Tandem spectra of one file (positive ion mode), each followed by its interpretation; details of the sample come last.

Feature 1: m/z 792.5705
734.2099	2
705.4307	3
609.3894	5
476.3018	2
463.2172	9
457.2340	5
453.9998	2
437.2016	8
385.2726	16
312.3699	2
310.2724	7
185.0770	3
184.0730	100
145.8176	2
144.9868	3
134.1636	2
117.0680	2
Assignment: Ion formula probably C42H83NO10P+. This scan alone may not settle the call. (p = 0.86). Retention 2866 s.
Fragment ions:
- 184.0730 C5H15NO4P+
- 310.2724 C19H36NO2+

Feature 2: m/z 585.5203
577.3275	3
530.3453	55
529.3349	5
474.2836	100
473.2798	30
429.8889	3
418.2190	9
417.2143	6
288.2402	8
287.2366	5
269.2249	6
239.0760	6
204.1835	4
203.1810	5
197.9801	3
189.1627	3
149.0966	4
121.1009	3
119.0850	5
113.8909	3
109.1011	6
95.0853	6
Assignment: Ion formula probably C39H69O3+. Another ion of the same compound would help confirm this. Some main peaks are unassigned, so the spectrum may be mixed. Retention 2900 s.

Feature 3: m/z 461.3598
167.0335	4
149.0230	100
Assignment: [M+H]+ of C29H48O4; a weak lead is 1-O-decyl 2-O-(9-methyldecyl) benzene-1,2-dicarboxylate, CCCCCCCCCCOC(=O)c1ccccc1C(=O)OCCCCCCCCC(C)C or something close to it. (p = 0.52). Retention 2902 s.
Fragment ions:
- 149.0230 C8H5O3+
- 167.0335 C8H7O4+
Ranked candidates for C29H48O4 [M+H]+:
- 1-O-decyl 2-O-undecyl benzene-1,2-dicarboxylate, CCCCCCCCCCCOC(=O)c1ccccc1C(=O)OCCCCCCCCCC 0.25
- CCCCCCCCCCCCCCOC(=O)c1ccccc1C(=O)OC(C(C)C)C(C)C 0.04
- 2-O-heptan-2-yl 1-O-tetradecyl benzene-1,2-dicarboxylate, CCCCCCCCCCCCCCOC(=O)c1ccccc1C(=O)OC(C)CCCCC 0.03
- 1-O-decyl 2-O-(9-methyldecyl) benzene-1,2-dicarboxylate, CCCCCCCCCCOC(=O)c1ccccc1C(=O)OCCCCCCCCC(C)C 0.03
- something else 0.65

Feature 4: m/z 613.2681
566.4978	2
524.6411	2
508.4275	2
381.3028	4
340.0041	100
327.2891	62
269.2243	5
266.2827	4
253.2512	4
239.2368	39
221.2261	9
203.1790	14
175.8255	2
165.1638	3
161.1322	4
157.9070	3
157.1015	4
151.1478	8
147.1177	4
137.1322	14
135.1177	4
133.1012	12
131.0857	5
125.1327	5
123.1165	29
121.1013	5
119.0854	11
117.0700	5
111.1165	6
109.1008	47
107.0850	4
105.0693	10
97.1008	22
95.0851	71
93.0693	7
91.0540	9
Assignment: Ranked ion formulas (unconfirmed): C27H41N4O12+, score 0.10. Fragments with one fitting formula: 151.1478 C11H19+, 137.1322 C10H17+, 133.1012 C10H13+, 131.0857 C10H11+, 125.1327 C9H17+, 123.1165 C9H15+, 121.1013 C9H13+, 119.0854 C9H11+, 111.1165 C8H15+, 109.1008 C8H13+, 105.0693 C8H9+, 97.1008 C7H13+, 95.0851 C7H11+, 93.0693 C7H9+, 91.0540 C7H7+. Retention 2865 s.

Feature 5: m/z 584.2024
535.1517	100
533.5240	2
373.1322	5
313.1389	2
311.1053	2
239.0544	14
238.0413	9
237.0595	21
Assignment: Ranked ion formulas (unconfirmed): C29H34N3O8S+, score 0.13. Retention 2862 s.

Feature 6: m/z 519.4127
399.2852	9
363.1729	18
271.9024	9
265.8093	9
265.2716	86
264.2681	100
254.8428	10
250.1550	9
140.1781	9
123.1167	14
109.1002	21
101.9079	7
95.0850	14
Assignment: Ion formula probably C31H55N2O4+. This scan alone may not settle the call. (p = 0.78). Retention 2852 s.
Fragment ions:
- 95.0850 C7H11+
- 109.1002 C8H13+
- 123.1167 C9H15+
- 264.2681 C18H34N+

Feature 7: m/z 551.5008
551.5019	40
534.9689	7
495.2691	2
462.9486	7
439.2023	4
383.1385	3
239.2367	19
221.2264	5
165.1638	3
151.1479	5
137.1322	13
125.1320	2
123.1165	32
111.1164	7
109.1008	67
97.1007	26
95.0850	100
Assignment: The ion is C35H67O4+. (p = 1.00). Retention 2884 s.
Fragment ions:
- 95.0850 C7H11+
- 97.1007 C7H13+
- 109.1008 C8H13+
- 111.1164 C8H15+
- 123.1165 C9H15+
- 137.1322 C10H17+
- 151.1479 C11H19+
- 221.2264 C16H29+
- 239.2367 C16H31O+
- 551.5019 C35H67O4+ precursor

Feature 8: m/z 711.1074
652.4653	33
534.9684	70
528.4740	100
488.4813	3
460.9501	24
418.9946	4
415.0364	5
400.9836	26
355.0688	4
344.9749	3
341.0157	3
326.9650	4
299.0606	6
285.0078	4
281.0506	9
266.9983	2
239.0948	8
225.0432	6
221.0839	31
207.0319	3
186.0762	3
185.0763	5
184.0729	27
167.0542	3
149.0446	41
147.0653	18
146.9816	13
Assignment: Reads as siloxane background ion. (p = 0.95). Retention 2892 s.

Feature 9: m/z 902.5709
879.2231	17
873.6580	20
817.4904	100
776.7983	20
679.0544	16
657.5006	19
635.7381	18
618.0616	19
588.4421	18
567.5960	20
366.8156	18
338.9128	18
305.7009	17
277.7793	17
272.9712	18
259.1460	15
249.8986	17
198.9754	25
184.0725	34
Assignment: Ion formula probably C47H85NO13P+. Retention 2845 s.

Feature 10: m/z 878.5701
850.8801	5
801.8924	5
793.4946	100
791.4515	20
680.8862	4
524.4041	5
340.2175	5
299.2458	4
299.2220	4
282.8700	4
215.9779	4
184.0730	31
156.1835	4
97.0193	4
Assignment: Ion formula probably C45H85NO13P+. Another ion of the same compound would help confirm this. Retention 2821 s.

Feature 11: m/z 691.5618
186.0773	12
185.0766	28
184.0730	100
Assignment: Reads as inorganic or metal-containing ion. This scan alone may not settle the call. (p = 0.78). Retention 2878 s.

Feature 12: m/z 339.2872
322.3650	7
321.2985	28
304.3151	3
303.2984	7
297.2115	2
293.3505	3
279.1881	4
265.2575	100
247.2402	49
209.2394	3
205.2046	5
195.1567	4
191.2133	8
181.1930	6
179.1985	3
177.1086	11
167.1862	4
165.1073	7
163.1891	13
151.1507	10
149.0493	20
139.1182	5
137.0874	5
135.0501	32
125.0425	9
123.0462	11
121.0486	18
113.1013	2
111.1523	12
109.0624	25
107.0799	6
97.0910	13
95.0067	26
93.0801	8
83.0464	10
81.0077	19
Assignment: The ion is C21H39O3+. This scan alone may not settle the call. Some main peaks are unassigned, so the spectrum may be mixed. Retention 2829 s.

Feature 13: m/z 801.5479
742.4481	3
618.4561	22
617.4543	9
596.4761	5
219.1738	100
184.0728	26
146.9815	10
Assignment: [M+NH4]+ of C48H69N3O6; best candidate, uncertain: Irganox 3114, CC(C)(C)c1cc(Cn2c(=O)n(Cc3cc(C(C)(C)C)c(O)c(C(C)(C)C)c3)c(=O)n(Cc3cc(C(C)(C)C)c(O)c(C(C)(C)C)c3)c2=O)cc(C(C)(C)C)c1O. Another ion of the same compound would help confirm this. (p = 0.61). Retention 2806 s.
Fragment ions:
- 184.0728 C9H12O4+•
- 219.1738 C15H23O+
- 596.4761 C37H62N3O3+
- 618.4561 C43H58N2O+•

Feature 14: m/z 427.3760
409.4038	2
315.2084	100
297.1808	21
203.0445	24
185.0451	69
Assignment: The ion is C26H51O4+. This scan alone may not settle the call. Some main peaks are unassigned, so the spectrum may be mixed. Retention 2864 s.

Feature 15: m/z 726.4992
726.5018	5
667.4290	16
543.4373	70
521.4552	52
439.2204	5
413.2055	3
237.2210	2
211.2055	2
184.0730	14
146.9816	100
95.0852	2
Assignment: C38H74NNaO8P+; most likely C38H74NO8P as [M+Na]+. No structure assigned. Class: Glycerophospholipids. (p = 0.87). Retention 2849 s.
Fragment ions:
- 146.9816 C2H5NaO4P+
- 439.2204 C21H37NaO6P+
- 543.4373 C33H60NaO4+
- 667.4290 C35H65NaO8P+ (loss of C3H9N)
- 726.5018 C38H74NNaO8P+ precursor

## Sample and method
Source: Homo sapiens
Acquired on: LTQ Orbitrap Velos
Study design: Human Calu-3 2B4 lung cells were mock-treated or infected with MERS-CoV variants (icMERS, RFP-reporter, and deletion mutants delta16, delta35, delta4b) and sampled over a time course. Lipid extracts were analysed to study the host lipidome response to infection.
This injection: material: Calu-3 2B4 cells; treatment: mock infection; time: 24 hours; method: lipidomics, positive mode
Title: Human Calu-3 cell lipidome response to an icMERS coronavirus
